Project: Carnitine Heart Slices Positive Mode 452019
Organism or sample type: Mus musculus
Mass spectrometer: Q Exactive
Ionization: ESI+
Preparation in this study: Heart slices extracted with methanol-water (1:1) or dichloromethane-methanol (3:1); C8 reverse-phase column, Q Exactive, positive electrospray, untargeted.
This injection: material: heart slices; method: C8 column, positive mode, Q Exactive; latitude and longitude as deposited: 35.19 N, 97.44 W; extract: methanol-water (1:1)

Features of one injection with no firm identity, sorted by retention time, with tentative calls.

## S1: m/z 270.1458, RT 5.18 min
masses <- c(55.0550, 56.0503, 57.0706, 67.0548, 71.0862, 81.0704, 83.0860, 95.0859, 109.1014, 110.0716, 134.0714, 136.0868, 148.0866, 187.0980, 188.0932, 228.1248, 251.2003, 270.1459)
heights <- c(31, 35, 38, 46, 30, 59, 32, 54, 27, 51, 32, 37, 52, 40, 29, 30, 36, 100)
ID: Small ions: 148.0866 C8H10N3+, 136.0868 C7H10N3+, 134.0714 C7H8N3+, 110.0716 C5H8N3+, 109.1014 C8H13+, 95.0859 C7H11+, 83.0860 C6H11+, 81.0704 C6H9+, 71.0862 C5H11+, 67.0548 C5H7+, 57.0706 C4H9+, 56.0503 C3H6N+, 55.0550 C4H7+. Often a marker: 110.0716 (histidine immonium); isomers are possible. Formula candidates: C13H16N7+ (95% of fragment height). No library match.

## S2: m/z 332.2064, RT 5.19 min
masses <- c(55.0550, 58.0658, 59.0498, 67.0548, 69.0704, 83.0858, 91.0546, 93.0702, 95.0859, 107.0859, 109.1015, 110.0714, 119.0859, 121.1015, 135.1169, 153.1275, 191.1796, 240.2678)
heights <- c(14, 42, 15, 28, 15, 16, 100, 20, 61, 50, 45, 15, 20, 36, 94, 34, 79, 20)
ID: Formula candidates: C16H30NO6+ (89% of fragment height). Assuming C16H30NO6+: main product ions: 191.1796 C14H23+, 153.1275 C10H17O+, 135.1169 C10H15+, 121.1015 C9H13+, 119.0859 C9H11+, 109.1015 C8H13+, 107.0859 C8H11+, 95.0859 C7H11+, 93.0702 C7H9+, 91.0546 C7H7+, 83.0858 C6H11+, 69.0704 C5H9+, 67.0548 C5H7+, 59.0498 C3H7O+, 58.0658 C3H8N+, 55.0550 C4H7+. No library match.

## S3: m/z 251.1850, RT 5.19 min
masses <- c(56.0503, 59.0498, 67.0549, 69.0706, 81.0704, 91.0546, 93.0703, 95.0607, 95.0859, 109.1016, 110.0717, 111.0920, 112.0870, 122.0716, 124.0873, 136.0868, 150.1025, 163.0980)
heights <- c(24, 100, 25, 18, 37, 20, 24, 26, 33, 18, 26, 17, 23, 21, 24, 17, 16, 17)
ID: Small ions: 150.1025 C8H12N3+, 136.0868 C7H10N3+, 124.0873 C6H10N3+, 122.0716 C6H8N3+, 112.0870 C5H10N3+, 111.0920 C6H11N2+, 109.1016 C8H13+, 95.0859 C7H11+, 95.0607 C5H7N2+, 93.0703 C7H9+, 91.0546 C7H7+, 81.0704 C6H9+, 69.0706 C5H9+, 67.0549 C5H7+, 59.0498 C3H7O+, 56.0503 C3H6N+. Often a marker: 91.0546 (benzyl or tropylium); isomers are possible. No confident formula. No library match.

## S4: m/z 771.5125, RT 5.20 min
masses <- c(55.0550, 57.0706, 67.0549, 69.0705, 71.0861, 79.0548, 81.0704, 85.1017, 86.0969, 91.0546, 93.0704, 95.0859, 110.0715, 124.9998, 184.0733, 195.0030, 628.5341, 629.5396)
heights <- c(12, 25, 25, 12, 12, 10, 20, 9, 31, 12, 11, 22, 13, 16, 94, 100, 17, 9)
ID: Small ions: 110.0715 C5H8N3+, 95.0859 C7H11+, 93.0704 C7H9+, 91.0546 C7H7+, 86.0969 C5H12N+, 85.1017 C6H13+, 81.0704 C6H9+, 79.0548 C6H7+, 71.0861 C5H11+, 69.0705 C5H9+, 67.0549 C5H7+, 57.0706 C4H9+, 55.0550 C4H7+. No confident formula. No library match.

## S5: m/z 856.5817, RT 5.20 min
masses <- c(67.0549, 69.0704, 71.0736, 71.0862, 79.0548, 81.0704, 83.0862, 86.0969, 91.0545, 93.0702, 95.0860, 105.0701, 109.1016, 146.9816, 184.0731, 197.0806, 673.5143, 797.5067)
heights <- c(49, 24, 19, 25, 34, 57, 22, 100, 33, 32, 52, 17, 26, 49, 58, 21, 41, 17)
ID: Ion C48H84NNaO8P+, likely [M+Na]+ of C48H84NO8P; structure open. Class: Glycerophospholipids. This scan alone may not settle the call. Confidence 0.85.
Peaks: 67.0549 C5H7+; 69.0704 C5H9+; 71.0862 C5H11+; 79.0548 C6H7+; 81.0704 C6H9+; 83.0862 C6H11+; 86.0969 C5H12N+; 91.0545 C7H7+; 93.0702 C7H9+; 95.0860 C7H11+; 105.0701 C8H9+; 109.1016 C8H13+; 146.9816 C2H5NaO4P+; 197.0806 C10H13O4+

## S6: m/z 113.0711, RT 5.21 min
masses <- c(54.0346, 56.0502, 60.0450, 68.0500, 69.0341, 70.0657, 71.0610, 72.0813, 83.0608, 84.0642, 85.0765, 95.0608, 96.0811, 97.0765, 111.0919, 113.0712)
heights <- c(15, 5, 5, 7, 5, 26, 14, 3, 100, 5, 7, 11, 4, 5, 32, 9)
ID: Ion C5H9N2O+, likely [M+H]+ of C5H8N2O; structure open. Confidence 0.74.
Structure candidates for C5H8N2O [M+H]+, most likely first: 2H-pyrimidin-1-ylmethanol, OCN1C=CC=NC1, p=0.05; 3-(2-oxoethylamino)propanenitrile, N#CCCNCC=O, p=0.05; none of these, p=0.90
Peaks: 54.0346 C3H4N+ (loss of C2H5NO); 56.0502 C3H6N+ (loss of C2H3NO); 60.0450 C2H6NO+ (loss of C3H3N); 68.0500 C4H6N+ (loss of CH3NO); 69.0341 C4H5O+ (loss of CH4N2); 70.0657 C4H8N+ (loss of HNCO); 71.0610 C3H7N2+ (loss of C2H2O); 83.0608 C4H7N2+ (loss of CH2O); 85.0765 C4H9N2+ (loss of CO); 95.0608 C5H7N2+ (loss of H2O); 113.0712 precursor

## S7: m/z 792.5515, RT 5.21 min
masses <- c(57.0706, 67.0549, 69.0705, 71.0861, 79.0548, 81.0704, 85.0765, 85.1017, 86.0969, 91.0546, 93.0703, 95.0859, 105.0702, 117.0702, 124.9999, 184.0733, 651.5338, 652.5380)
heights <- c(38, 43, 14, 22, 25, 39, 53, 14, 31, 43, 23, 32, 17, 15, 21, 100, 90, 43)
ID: Tentative composition C45H79NO8P+. Confidence 0.88.
Peaks: 57.0706 C4H9+; 67.0549 C5H7+; 69.0705 C5H9+; 71.0861 C5H11+; 79.0548 C6H7+; 81.0704 C6H9+; 85.1017 C6H13+; 86.0969 C5H12N+; 91.0546 C7H7+; 93.0703 C7H9+; 95.0859 C7H11+; 105.0702 C8H9+; 117.0702 C9H9+; 124.9999 C2H6O4P+; 184.0733 C5H15NO4P+

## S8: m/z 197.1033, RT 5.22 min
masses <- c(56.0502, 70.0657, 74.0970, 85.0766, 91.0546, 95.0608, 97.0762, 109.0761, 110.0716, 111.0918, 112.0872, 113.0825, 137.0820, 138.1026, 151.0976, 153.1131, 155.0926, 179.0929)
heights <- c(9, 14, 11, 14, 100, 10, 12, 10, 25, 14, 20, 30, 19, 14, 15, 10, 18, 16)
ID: Ion C8H13N4O2+, likely [M+H]+ of C8H12N4O2; structure open. This scan alone may not settle the call. Confidence 0.83.
Peaks: 56.0502 C3H6N+; 70.0657 C4H8N+; 85.0766 C4H9N2+; 95.0608 C5H7N2+; 97.0762 C5H9N2+; 109.0761 C6H9N2+ (loss of C2H4N2O2); 110.0716 C5H8N3+ (loss of C3H5NO2); 111.0918 C6H11N2+ (loss of C2H2N2O2); 112.0872 C5H10N3+ (loss of C3H3NO2); 113.0825 C4H9N4+ (loss of C4H4O2); 137.0820 C6H9N4+ (loss of C2H4O2); 138.1026 C7H12N3+ (loss of CHNO2); 151.0976 C7H11N4+ (loss of CH2O2); 153.1131 C7H13N4+ (loss of CO2); 155.0926 C6H11N4O+ (loss of C2H2O); 179.0929 C8H11N4O+ (loss of H2O)

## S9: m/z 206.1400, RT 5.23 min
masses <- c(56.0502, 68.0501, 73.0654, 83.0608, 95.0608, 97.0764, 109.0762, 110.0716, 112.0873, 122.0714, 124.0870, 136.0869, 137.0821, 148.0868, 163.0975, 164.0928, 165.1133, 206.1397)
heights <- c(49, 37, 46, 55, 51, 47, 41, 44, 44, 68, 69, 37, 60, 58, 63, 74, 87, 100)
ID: Tentative composition C10H16N5+. Confidence 0.76.
Peaks: 56.0502 C3H6N+; 68.0501 C4H6N+; 83.0608 C4H7N2+; 95.0608 C5H7N2+; 97.0764 C5H9N2+; 109.0762 C6H9N2+ (loss of C4H7N3); 110.0716 C5H8N3+ (loss of C5H8N2); 112.0873 C5H10N3+ (loss of C5H6N2); 122.0714 C6H8N3+ (loss of C4H8N2); 124.0870 C6H10N3+ (loss of C4H6N2); 136.0869 C7H10N3+ (loss of C3H6N2); 137.0821 C6H9N4+ (loss of C4H7N); 148.0868 C8H10N3+ (loss of C2H6N2); 163.0975 C8H11N4+ (loss of C2H5N); 164.0928 C7H10N5+ (loss of C3H6); 165.1133 C8H13N4+ (loss of C2H3N); 206.1397 precursor

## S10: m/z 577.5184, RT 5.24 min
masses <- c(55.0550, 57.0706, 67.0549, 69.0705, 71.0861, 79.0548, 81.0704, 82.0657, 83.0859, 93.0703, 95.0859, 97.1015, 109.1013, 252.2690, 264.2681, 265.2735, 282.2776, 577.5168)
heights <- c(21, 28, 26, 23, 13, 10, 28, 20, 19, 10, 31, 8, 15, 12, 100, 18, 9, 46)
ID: Tentative composition C37H69O4+. Confidence 0.77.
Peaks: 55.0550 C4H7+; 57.0706 C4H9+; 67.0549 C5H7+; 69.0705 C5H9+; 71.0861 C5H11+; 79.0548 C6H7+; 81.0704 C6H9+; 83.0859 C6H11+; 93.0703 C7H9+; 95.0859 C7H11+; 97.1015 C7H13+; 109.1013 C8H13+; 577.5168 precursor

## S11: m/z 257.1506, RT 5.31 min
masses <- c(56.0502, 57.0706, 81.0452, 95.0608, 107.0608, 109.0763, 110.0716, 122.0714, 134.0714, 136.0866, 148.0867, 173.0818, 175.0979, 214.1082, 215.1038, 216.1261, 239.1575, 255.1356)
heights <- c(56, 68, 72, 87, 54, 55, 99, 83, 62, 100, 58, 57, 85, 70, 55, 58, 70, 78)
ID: Tentative composition C13H17N6+. This ion alone may not settle the call. Confidence 0.84.
Peaks: 56.0502 C3H6N+; 57.0706 C4H9+; 81.0452 C4H5N2+; 95.0608 C5H7N2+; 107.0608 C6H7N2+; 109.0763 C6H9N2+; 110.0716 C5H8N3+; 122.0714 C6H8N3+; 134.0714 C7H8N3+; 136.0866 C7H10N3+; 148.0867 C8H10N3+; 173.0818 C9H9N4+ (loss of C4H8N2); 175.0979 C9H11N4+ (loss of C4H6N2); 215.1038 C10H11N6+ (loss of C3H6)

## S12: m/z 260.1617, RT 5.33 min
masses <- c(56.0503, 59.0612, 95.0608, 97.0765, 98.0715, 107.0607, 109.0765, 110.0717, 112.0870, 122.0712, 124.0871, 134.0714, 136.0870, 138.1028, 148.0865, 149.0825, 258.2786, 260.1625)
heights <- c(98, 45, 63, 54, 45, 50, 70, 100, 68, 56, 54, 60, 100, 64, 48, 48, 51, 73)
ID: Tentative composition C12H18N7+. This ion alone may not settle the call. Confidence 0.82.
Peaks: 56.0503 C3H6N+; 59.0612 C2H7N2+; 95.0608 C5H7N2+; 97.0765 C5H9N2+; 98.0715 C4H8N3+; 107.0607 C6H7N2+; 109.0765 C6H9N2+; 110.0717 C5H8N3+; 112.0870 C5H10N3+; 122.0712 C6H8N3+; 124.0871 C6H10N3+; 134.0714 C7H8N3+; 136.0870 C7H10N3+; 138.1028 C7H12N3+; 148.0865 C8H10N3+; 149.0825 C7H9N4+; 260.1625 precursor

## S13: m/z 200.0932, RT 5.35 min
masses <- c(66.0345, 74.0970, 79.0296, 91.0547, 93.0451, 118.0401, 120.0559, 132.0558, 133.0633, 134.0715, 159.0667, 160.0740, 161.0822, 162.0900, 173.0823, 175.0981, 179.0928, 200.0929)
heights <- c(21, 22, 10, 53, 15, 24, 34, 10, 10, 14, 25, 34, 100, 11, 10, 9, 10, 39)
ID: Tentative composition C10H10N5+. The call may need more than this one scan. Confidence 0.72.
Peaks: 66.0345 C4H4N+; 79.0296 C4H3N2+; 91.0547 C7H7+; 93.0451 C5H5N2+; 118.0401 C6H4N3+ (loss of C4H6N2); 120.0559 C6H6N3+ (loss of C4H4N2); 132.0558 C7H6N3+ (loss of C3H4N2); 133.0633 C7H7N3+•; 134.0715 C7H8N3+ (loss of C3H2N2); 159.0667 C8H7N4+ (loss of C2H3N); 160.0740 C8H8N4+•; 161.0822 C8H9N4+ (loss of C2HN); 173.0823 C9H9N4+ (loss of HCN); 200.0929 precursor

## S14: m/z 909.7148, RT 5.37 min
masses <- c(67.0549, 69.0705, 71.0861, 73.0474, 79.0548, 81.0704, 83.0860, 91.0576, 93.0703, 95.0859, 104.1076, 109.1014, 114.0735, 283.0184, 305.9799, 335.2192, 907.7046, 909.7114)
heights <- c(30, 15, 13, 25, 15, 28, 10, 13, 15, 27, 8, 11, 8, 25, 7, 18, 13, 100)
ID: Small ions: 109.1014 C8H13+, 104.1076 C5H14NO+, 95.0859 C7H11+, 93.0703 C7H9+, 83.0860 C6H11+, 81.0704 C6H9+, 79.0548 C6H7+, 71.0861 C5H11+, 69.0705 C5H9+, 67.0549 C5H7+. Often a marker: 104.1076 (choline); isomers are possible. No confident formula. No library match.

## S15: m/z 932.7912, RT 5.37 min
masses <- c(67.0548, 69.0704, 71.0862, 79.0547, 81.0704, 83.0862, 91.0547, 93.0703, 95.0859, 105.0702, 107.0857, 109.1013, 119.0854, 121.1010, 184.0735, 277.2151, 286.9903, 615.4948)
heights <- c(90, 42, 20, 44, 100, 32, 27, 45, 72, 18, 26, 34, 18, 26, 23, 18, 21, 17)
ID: Tentative composition C57H106NO8+.
Peaks: 67.0548 C5H7+; 69.0704 C5H9+; 71.0862 C5H11+; 79.0547 C6H7+; 81.0704 C6H9+; 83.0862 C6H11+; 91.0547 C7H7+; 93.0703 C7H9+; 95.0859 C7H11+; 105.0702 C8H9+; 107.0857 C8H11+; 109.1013 C8H13+; 119.0854 C9H11+; 121.1010 C9H13+; 184.0735 C9H12O4+•
